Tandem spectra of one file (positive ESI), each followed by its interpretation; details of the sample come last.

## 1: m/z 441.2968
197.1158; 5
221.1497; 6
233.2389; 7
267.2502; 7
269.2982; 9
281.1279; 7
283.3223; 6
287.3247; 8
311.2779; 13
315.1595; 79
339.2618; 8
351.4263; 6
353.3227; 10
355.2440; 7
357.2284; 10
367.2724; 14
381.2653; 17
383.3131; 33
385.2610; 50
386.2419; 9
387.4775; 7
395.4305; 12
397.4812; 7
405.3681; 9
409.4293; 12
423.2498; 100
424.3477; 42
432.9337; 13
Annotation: The ion is C26H42NaO4+. This ion alone may not settle the call. Retention 41.1 min.

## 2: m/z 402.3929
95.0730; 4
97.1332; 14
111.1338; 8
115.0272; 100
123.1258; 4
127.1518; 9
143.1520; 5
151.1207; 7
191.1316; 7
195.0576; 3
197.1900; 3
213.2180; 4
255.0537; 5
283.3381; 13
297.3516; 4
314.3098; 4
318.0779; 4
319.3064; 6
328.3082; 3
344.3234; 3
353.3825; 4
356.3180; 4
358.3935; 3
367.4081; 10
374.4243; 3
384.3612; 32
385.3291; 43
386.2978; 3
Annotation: Tentative composition C24H52NO3+. This ion alone may not settle the call. Retention 41.3 min.

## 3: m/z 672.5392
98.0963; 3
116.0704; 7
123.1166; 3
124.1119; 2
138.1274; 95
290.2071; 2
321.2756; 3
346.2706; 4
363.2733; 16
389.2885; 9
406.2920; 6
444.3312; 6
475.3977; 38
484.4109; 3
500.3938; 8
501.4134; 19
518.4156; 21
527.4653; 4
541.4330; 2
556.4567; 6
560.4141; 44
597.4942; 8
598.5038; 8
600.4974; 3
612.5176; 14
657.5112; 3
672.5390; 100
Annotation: Mass differences fit C2H4O2 to 612.5176. Formula candidates: C38H74NO8+, score 0.50. The first would be C38H73NO8 as [M+H]+. Under C38H74NO8+: main product ions: 612.5176 C36H70NO6+, 598.5038 C35H68NO6+, 560.4141 C30H58NO8+, 556.4567 C32H62NO6+, 527.4653 C32H63O5+, 501.4134 C29H57O6+, 500.3938 C28H54NO6+, 475.3977 C27H55O6+, 444.3312 C24H46NO6+, 389.2885 C21H41O6+, 363.2733 C19H39O6+, 138.1274 C9H16N+, 116.0704 C5H10NO2+. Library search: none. Retention 41.0 min.

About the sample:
Species: Homo sapiens
Acquired on: LTQ Orbitrap Velos
Study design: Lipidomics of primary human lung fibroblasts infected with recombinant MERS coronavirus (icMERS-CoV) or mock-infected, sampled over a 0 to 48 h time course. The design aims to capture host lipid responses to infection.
Sample: treatment: icMERS-CoV infection; material: primary lung fibroblasts; method: lipidomics LC-MS/MS, HSST3 column, positive mode; time: 36 h
Data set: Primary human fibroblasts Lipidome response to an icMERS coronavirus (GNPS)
